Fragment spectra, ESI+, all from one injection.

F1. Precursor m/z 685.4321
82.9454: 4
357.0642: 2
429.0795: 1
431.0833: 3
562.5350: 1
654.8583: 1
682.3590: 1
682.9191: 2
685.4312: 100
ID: Ion formula probably C42H63NaO4P+. This ion alone may not settle the call. Retention time: 4.0 min.

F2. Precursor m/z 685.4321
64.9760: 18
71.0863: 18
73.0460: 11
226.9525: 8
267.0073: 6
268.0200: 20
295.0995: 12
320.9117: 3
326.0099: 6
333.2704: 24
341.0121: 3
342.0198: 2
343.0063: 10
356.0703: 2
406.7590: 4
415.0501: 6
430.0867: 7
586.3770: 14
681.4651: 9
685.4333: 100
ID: Ion formula C42H63NaO4P+; adduct and structure open. This ion alone may not settle the call. Retention time: 4.0 min.

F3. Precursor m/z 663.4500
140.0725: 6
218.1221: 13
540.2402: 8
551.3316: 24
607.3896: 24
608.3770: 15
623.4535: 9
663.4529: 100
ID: Tentatively Tris(2,4-di-tert-butylphenyl)phosphate, CC(C)(C)c1ccc(OP(=O)(Oc2ccc(C(C)(C)C)cc2C(C)(C)C)Oc2ccc(C(C)(C)C)cc2C(C)(C)C)c(C(C)(C)C)c1 (C42H63O4P, [M+H]+). Class: Organic phosphoric acids and derivatives. Retention time: 4.0 min.
Candidates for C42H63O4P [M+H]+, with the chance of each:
Tris(2,4-di-tert-butylphenyl)phosphate, CC(C)(C)c1ccc(OP(=O)(Oc2ccc(C(C)(C)C)cc2C(C)(C)C)Oc2ccc(C(C)(C)C)cc2C(C)(C)C)c(C(C)(C)C)c1 (69%)
something else (31%)
Assigned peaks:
663.4529: C42H64O4P+ precursor
607.3896: C38H56O4P+ loss of C4H8
551.3316: C34H48O4P+

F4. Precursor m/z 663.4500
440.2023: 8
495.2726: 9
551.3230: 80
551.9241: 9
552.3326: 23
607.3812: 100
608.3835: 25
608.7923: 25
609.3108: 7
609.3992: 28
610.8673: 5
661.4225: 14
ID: Ion formula C42H64O4P+; adduct and structure open. A better scan would help confirm this. Retention time: 4.0 min.

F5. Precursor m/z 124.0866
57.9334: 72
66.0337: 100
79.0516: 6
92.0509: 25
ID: C6H10N3+; most likely C6H9N3 as [M+H]+. No structure assigned. Retention time: 4.0 min.
Candidates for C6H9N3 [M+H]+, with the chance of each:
Cyanomethine, Cc1cc(N)nc(C)n1 (16%)
N-(2-ethenyliminoethenyl)-N'-methylmethanimidamide, C=CN=C=CNC=NC (4%)
something else (80%)
Assigned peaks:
66.0337: C4H4N+ loss of C2H6N2

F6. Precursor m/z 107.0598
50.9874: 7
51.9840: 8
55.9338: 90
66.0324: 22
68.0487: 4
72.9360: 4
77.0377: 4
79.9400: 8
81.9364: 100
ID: Ion formula probably C6H7N2+. This ion alone may not settle the call. Much of the strong signal is not assigned to this ion. Retention time: 4.1 min.

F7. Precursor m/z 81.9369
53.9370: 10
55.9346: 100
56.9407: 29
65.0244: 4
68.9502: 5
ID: Likely inorganic or metal-containing ion. Retention time: 4.1 min.

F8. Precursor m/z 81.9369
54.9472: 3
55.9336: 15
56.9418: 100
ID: Likely inorganic or metal-containing ion. Retention time: 4.1 min.

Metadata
Organism: Antarctic bacteria
MS platform: Agilent QTOF
Project: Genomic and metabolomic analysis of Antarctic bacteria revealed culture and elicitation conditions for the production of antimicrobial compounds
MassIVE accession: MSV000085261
